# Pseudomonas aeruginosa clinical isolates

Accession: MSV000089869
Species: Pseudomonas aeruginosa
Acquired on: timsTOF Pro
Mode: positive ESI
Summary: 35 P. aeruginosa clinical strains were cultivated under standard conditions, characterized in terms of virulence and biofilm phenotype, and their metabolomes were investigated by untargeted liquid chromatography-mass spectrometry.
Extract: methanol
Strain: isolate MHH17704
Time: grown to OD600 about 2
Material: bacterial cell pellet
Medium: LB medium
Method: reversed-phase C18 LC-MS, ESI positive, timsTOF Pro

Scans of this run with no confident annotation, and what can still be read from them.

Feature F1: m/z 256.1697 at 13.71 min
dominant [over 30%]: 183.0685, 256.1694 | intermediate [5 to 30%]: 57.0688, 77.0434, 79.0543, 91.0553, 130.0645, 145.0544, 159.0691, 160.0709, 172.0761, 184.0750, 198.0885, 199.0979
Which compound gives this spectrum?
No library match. No formula scored well. By mass alone: 79.0543 C6H7+.

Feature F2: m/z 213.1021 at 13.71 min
dominant [over 30%]: 169.0762 [C11H9N2+ (loss of C2H4O)], 213.1018 [C13H13N2O+ precursor] | intermediate [5 to 30%]: 70.0651 [C4H8N+ (loss of C9H5NO)], 92.8995, 93.0582 [C6H7N+•], 106.0663 [C7H8N+ (loss of C6H5NO)], 137.0970, 144.9595, 146.9098, 155.0572, 168.0695, 170.0817, 183.0698, 198.0807
What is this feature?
[M+H]+ of C13H12N2O; best candidate, uncertain: Harmine, COc1ccc2c(c1)[nH]c1c(C)nccc12. This scan alone may not settle the call.
Ranked candidates for C13H12N2O [M+H]+: Harmine, COc1ccc2c(c1)[nH]c1c(C)nccc12 (0.63); 4-Methoxy-1-methyl-9h-pyrido[3,4-b]indole, COc1cnc(C)c2[nH]c3ccccc3c12 (0.11); 6-Methoxyharman, COc1ccc2[nH]c3c(C)nccc3c2c1 (0.07); not listed (0.19)

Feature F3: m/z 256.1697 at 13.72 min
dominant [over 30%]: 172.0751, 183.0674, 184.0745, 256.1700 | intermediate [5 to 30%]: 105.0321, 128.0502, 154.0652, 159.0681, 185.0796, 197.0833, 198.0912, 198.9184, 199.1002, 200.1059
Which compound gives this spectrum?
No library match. No formula scored well. By mass alone: 128.0502 C9H6N+.

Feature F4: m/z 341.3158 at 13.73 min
dominant [over 30%]: 67.0547 [C5H7+], 72.0799 [C4H10N+], 324.2892 [C20H38NO2+ (loss of NH3)] | intermediate [5 to 30%]: 55.0533, 69.0710, 70.0728, 73.0650 [C4H9O+], 73.0850, 95.0849 [C7H11+], 150.1262, 159.1142, 306.2782, 325.2975, 341.3198 [C20H41N2O2+ precursor]
Identity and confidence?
Likely formula C20H40N2O2 ([M+H]+, ion C20H41N2O2+).
Ranked candidates for C20H40N2O2 [M+H]+: CCCCCCCCC(=O)CCCCCCC(=O)NCCCCN (in silico) (0.08); not listed (0.92)

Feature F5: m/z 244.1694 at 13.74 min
dominant [over 30%]: 159.0681 [C10H9NO+•], 244.1701 [C16H22NO+ precursor] | intermediate [5 to 30%]: 68.0125 [C3H2NO+ (loss of C13H20)], 120.0450 [C7H6NO+ (loss of C9H16)], 130.0653 [C9H8N+ (loss of C7H14O)], 131.0684, 160.0721, 172.0754 [C11H10NO+ (loss of C5H12)] | minor [up to 5%]: 57.0691 [C4H9+ (loss of C12H13NO)], 70.0642 [C4H8N+ (loss of C12H14O)], 92.0630, 120.0787, 158.0613, 173.0815
Annotation?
Likely formula C16H21NO ([M+H]+, ion C16H22NO+). This scan alone may not settle the call.
Ranked candidates for C16H21NO [M+H]+: HHQ, CCCCCCCc1cc(=O)c2ccccc2[nH]1 (0.30); 2-(5-methylhexyl)-1H-quinolin-4-one, CC(C)CCCCc1cc(=O)c2ccccc2[nH]1 (0.17); not listed (0.53)

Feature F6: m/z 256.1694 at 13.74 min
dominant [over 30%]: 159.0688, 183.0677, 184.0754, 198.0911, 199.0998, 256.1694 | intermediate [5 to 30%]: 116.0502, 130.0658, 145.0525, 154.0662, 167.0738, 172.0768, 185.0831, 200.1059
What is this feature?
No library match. Tentative formulas, best first: C17H22NO+ (score 0.91, explains 57%). If right, neutral C17H21NO, [M+H]+. If C17H22NO+: assigned ions: 198.0911 C13H12NO+, 184.0754 C12H10NO+, 172.0768 C11H10NO+, 154.0662 C11H8N+, 130.0658 C9H8N+, 116.0502 C8H6N+.

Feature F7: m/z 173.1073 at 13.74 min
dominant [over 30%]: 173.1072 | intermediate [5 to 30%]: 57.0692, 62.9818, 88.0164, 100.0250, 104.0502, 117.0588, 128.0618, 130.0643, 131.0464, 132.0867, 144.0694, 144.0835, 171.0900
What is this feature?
Ion formula probably C11H13N2+.

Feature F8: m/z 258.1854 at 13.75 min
dominant [over 30%]: 159.0682 [C10H9NO+•], 258.1857 [C17H24NO+ precursor] | intermediate [5 to 30%]: 158.0617, 172.0759 [C11H10NO+ (loss of C6H14)] | minor [up to 5%]: 120.0431, 121.0481, 130.0656 [C9H8N+ (loss of C8H16O)], 131.0687, 132.1011, 146.0603 [C9H8NO+ (loss of C8H16)], 175.0622, 184.0694, 185.0818, 200.1037
What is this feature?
[M+H]+ of C17H23NO; best candidate, uncertain: 2-n-octyl-4-hydroxyquinoline, CCCCCCCCc1cc(=O)c2ccccc2[nH]1. This scan alone may not settle the call.
Ranked candidates for C17H23NO [M+H]+: 2-n-octyl-4-hydroxyquinoline, CCCCCCCCc1cc(=O)c2ccccc2[nH]1 (0.58); 2-(6-methylheptyl)-1H-quinolin-4-one, CC(C)CCCCCc1cc(=O)c2ccccc2[nH]1 (0.05); 2-(4-methylheptyl)-1H-quinolin-4-one, CCCC(C)CCCc1cc(=O)c2ccccc2[nH]1 (0.04); not listed (0.33)

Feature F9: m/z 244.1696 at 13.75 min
dominant [over 30%]: 159.0683 [C10H9NO+•], 244.1694 [C16H22NO+ precursor] | intermediate [5 to 30%]: 130.0656 [C9H8N+ (loss of C7H14O)], 144.0446 [C9H6NO+ (loss of C7H16)], 160.0729, 172.0769 [C11H10NO+ (loss of C5H12)] | minor [up to 5%]: 54.0326, 68.0146, 120.0468, 121.0486, 158.0618, 162.0538, 171.0517, 173.0794
What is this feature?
Likely formula C16H21NO ([M+H]+, ion C16H22NO+). This scan alone may not settle the call.
Ranked candidates for C16H21NO [M+H]+: HHQ, CCCCCCCc1cc(=O)c2ccccc2[nH]1 (0.30); 2-(5-methylhexyl)-1H-quinolin-4-one, CC(C)CCCCc1cc(=O)c2ccccc2[nH]1 (0.17); not listed (0.53)

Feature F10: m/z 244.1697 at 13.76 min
dominant [over 30%]: 159.0684 [C10H9NO+•], 244.1701 [C16H22NO+ precursor] | intermediate [5 to 30%]: 92.0618 [C7H8+•], 120.0445 [C7H6NO+ (loss of C9H16)], 130.0654 [C9H8N+ (loss of C7H14O)], 172.0759 [C11H10NO+ (*CCc1cc(=O)c2ccccc2[nH]1)] | minor [up to 5%]: 86.0965 [C5H12N+ (loss of C11H10O)], 131.0703, 144.0436 [C9H6NO+ (*c1cc(=O)c2ccccc2[nH]1)], 145.0526 [C9H7NO+•], 146.0609 [C9H8NO+ (*c1cc(=O)c2ccccc2[nH]1)], 158.0615, 173.0811, 186.0962
Which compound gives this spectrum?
Likely HHQ, CCCCCCCc1cc(=O)c2ccccc2[nH]1 (C16H21NO, [M+H]+). Likely class: Quinolines and derivatives.
Ranked candidates for C16H21NO [M+H]+: HHQ, CCCCCCCc1cc(=O)c2ccccc2[nH]1 (0.84); not listed (0.16)

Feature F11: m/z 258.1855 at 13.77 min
dominant [over 30%]: 258.1852 [C17H24NO+ precursor] | intermediate [5 to 30%]: 130.0651 [C9H8N+ (loss of C8H16O)], 159.0681 [C10H9NO+•], 172.0757 [C11H10NO+ (loss of C6H14)] | minor [up to 5%]: 68.0128 [C3H2NO+ (loss of C14H22)], 120.0452 [C7H6NO+ (loss of C10H18)], 131.0701, 144.0457, 145.0533, 158.0597 [C10H8NO+ (loss of C7H16)], 160.0724, 173.0799, 185.0782, 186.0903
What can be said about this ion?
[M+H]+ of C17H23NO; best candidate, uncertain: 2-n-octyl-4-hydroxyquinoline, CCCCCCCCc1cc(=O)c2ccccc2[nH]1. Likely class: Quinolines and derivatives.
Ranked candidates for C17H23NO [M+H]+: 2-n-octyl-4-hydroxyquinoline, CCCCCCCCc1cc(=O)c2ccccc2[nH]1 (0.60); 2-(6-methylheptyl)-1H-quinolin-4-one, CC(C)CCCCCc1cc(=O)c2ccccc2[nH]1 (0.05); 2-(4-methylheptyl)-1H-quinolin-4-one, CCCC(C)CCCc1cc(=O)c2ccccc2[nH]1 (0.04); not listed (0.31)

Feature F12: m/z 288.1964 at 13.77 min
dominant [over 30%]: 147.0684 [C9H9NO+•], 288.1957 [C18H26NO2+ precursor] | intermediate [5 to 30%]: 77.0386 [C6H5+], 90.9805, 102.0462 [C8H6+•], 118.0757, 146.0613, 148.0721, 175.0621 [C10H9NO2+•], 188.0673, 189.0780 [C11H11NO2+•], 200.8904, 203.0910, 270.1861 [C18H24NO+ (loss of H2O)]
Which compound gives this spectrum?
Ion formula probably C18H26NO2+.

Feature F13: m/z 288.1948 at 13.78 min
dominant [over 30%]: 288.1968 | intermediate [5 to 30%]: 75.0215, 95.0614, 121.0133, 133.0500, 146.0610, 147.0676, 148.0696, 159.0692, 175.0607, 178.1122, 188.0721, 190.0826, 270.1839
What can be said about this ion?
Ion formula probably C18H26NO2+.

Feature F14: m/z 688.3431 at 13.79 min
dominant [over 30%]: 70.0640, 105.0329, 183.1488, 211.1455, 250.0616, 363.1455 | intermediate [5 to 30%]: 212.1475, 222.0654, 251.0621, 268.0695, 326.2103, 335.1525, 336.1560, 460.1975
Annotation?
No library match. No formula scored well.

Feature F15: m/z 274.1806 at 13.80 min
dominant [over 30%]: 159.0675 [C10H9NO+•], 274.1797 [C17H24NO2+ precursor] | intermediate [5 to 30%]: 55.0560, 58.9997, 68.0129 [C3H2NO+], 69.0674, 110.1058, 130.0288, 130.0657 [C9H8N+ (loss of C8H16O2)], 147.0686 [C9H9NO+•], 148.9855, 172.0761 [C11H10NO+ (loss of C6H14O)], 186.0893, 229.1996
Best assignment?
Likely formula C17H23NO2 ([M+H]+, ion C17H24NO2+).
Ranked candidates for C17H23NO2 [M+H]+: 2-(8-hydroxyoctyl)-1H-quinolin-4-one, O=c1cc(CCCCCCCCO)[nH]c2ccccc12 (0.19); 2-heptyl-1-methoxy-4(1H)-quinolinone, CCCCCCCc1cc(=O)c2ccccc2n1OC (0.05); CC(O)CCCCCCc1cc(=O)c2ccccc2[nH]1 (in silico) (0.04); not listed (0.72)

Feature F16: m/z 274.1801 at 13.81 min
dominant [over 30%]: 158.0599 [C10H8NO+ (loss of C7H16O)], 159.0672 [C10H9NO+•], 274.1809 [C17H24NO2+ precursor] | intermediate [5 to 30%]: 76.9269, 91.0579, 117.0560, 130.0653 [C9H8N+ (loss of C8H16O2)], 132.0437 [C8H6NO+ (loss of C9H18O)], 146.0586, 172.0746, 173.0800, 175.0640, 184.0770, 186.0915 [C12H12NO+ (loss of C5H12O)]
What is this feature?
Likely formula C17H23NO2 ([M+H]+, ion C17H24NO2+). This scan alone may not settle the call.

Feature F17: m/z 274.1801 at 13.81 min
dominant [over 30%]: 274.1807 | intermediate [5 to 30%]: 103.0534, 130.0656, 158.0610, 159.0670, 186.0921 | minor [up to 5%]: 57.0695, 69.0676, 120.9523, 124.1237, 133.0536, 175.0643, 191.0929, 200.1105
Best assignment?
Ion formula probably C17H24NO2+.

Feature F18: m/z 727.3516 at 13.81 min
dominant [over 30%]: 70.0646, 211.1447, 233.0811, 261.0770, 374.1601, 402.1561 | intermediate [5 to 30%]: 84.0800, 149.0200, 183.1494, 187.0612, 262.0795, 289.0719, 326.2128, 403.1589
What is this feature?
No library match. No formula scored well. By mass alone: 70.0646 C4H8N+.

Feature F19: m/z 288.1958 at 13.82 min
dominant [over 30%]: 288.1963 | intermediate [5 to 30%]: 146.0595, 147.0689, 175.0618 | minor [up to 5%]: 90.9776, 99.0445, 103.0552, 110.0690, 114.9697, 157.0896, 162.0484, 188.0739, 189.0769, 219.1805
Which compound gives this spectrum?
Composition C18H26NO2+; not identified further.

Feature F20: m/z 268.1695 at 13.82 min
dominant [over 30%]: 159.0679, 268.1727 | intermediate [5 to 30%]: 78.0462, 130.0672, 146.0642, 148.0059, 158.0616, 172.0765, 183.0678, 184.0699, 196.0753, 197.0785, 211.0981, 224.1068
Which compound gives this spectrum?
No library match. Tentative formulas, best first: C18H22NO+ (score 0.88, explains 43%). If right, neutral C18H21NO, [M+H]+. If C18H22NO+: main product ions: 224.1068 C15H14NO+, 196.0753 C13H10NO+, 172.0765 C11H10NO+.

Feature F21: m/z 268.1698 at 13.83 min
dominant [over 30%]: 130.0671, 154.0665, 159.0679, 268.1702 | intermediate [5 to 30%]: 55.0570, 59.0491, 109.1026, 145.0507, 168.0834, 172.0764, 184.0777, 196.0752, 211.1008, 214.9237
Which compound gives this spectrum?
Ion formula probably C18H22NO+.

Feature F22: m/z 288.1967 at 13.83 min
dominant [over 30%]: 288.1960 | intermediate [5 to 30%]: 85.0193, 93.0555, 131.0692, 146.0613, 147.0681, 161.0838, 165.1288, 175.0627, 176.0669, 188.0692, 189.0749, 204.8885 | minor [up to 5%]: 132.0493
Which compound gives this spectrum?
Ion formula probably C18H26NO2+.

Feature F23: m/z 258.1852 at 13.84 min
dominant [over 30%]: 258.1856 [C17H24NO+ precursor] | intermediate [5 to 30%]: 130.0657 [C9H8N+ (loss of C8H16O)], 159.0679 [C10H9NO+•], 172.0762 [C11H10NO+ (loss of C6H14)] | minor [up to 5%]: 68.0127 [C3H2NO+ (loss of C14H22)], 116.0481, 118.0651, 120.0446 [C7H6NO+ (loss of C10H18)], 144.0452 [C9H6NO+ (loss of C8H18)], 146.0602 [C9H8NO+ (loss of C8H16)], 158.0598 [C10H8NO+ (loss of C7H16)], 160.0716, 173.0800, 186.0882
Identity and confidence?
[M+H]+ of C17H23NO; best candidate, uncertain: 2-n-octyl-4-hydroxyquinoline, CCCCCCCCc1cc(=O)c2ccccc2[nH]1. Likely class: Quinolines and derivatives.
Ranked candidates for C17H23NO [M+H]+: 2-n-octyl-4-hydroxyquinoline, CCCCCCCCc1cc(=O)c2ccccc2[nH]1 (0.69); 2-(6-methylheptyl)-1H-quinolin-4-one, CC(C)CCCCCc1cc(=O)c2ccccc2[nH]1 (0.03); not listed (0.28)

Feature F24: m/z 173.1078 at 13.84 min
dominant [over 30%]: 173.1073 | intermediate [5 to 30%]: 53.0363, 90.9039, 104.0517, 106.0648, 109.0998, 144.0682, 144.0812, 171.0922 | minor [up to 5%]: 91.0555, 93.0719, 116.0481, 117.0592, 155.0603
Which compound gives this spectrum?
Ion formula probably C11H13N2+.

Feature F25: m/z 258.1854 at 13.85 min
dominant [over 30%]: 258.1856 [C17H24NO+ precursor] | intermediate [5 to 30%]: 130.0655 [C9H8N+ (loss of C8H16O)], 159.0681 [C10H9NO+•], 172.0762 [C11H10NO+ (loss of C6H14)] | minor [up to 5%]: 116.0502, 120.0446 [C7H6NO+ (loss of C10H18)], 131.0704, 144.0442 [C9H6NO+ (loss of C8H18)], 145.0521, 158.0605 [C10H8NO+ (loss of C7H16)], 160.0709, 173.0793, 186.0911 [C12H12NO+ (loss of C5H12)]
Which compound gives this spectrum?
[M+H]+ of C17H23NO; best candidate, uncertain: 2-n-octyl-4-hydroxyquinoline, CCCCCCCCc1cc(=O)c2ccccc2[nH]1. Likely class: Quinolines and derivatives.
Ranked candidates for C17H23NO [M+H]+: 2-n-octyl-4-hydroxyquinoline, CCCCCCCCc1cc(=O)c2ccccc2[nH]1 (0.69); 2-(6-methylheptyl)-1H-quinolin-4-one, CC(C)CCCCCc1cc(=O)c2ccccc2[nH]1 (0.03); not listed (0.28)

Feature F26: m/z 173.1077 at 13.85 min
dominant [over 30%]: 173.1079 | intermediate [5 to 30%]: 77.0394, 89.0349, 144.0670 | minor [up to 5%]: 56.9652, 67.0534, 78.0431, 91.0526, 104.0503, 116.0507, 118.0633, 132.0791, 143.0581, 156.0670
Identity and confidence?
Ion formula probably C11H13N2+. This scan alone may not settle the call.

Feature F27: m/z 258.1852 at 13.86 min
dominant [over 30%]: 258.1852 [C17H24NO+ precursor] | intermediate [5 to 30%]: 130.0654 [C9H8N+ (loss of C8H16O)], 159.0679 [C10H9NO+•], 172.0757 [C11H10NO+ (loss of C6H14)] | minor [up to 5%]: 68.0124, 120.0449 [C7H6NO+ (loss of C10H18)], 131.0693, 144.0442 [C9H6NO+ (loss of C8H18)], 144.0817, 145.0519, 158.0599 [C10H8NO+ (loss of C7H16)], 160.0716, 173.0801, 186.0911
What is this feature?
[M+H]+ of C17H23NO; best candidate, uncertain: 2-n-octyl-4-hydroxyquinoline, CCCCCCCCc1cc(=O)c2ccccc2[nH]1. Likely class: Quinolines and derivatives.
Ranked candidates for C17H23NO [M+H]+: 2-n-octyl-4-hydroxyquinoline, CCCCCCCCc1cc(=O)c2ccccc2[nH]1 (0.69); 2-(6-methylheptyl)-1H-quinolin-4-one, CC(C)CCCCCc1cc(=O)c2ccccc2[nH]1 (0.03); not listed (0.28)

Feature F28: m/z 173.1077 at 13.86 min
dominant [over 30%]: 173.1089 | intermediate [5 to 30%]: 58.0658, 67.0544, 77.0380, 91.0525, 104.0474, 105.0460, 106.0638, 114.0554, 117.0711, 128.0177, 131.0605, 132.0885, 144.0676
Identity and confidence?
Composition C11H13N2+; not identified further. This scan alone may not settle the call.

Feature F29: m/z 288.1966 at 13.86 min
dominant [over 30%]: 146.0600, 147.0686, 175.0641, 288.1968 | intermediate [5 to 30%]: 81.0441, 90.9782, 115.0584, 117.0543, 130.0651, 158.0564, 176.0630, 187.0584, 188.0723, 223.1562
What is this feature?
Composition C18H26NO2+; not identified further. This scan alone may not settle the call.
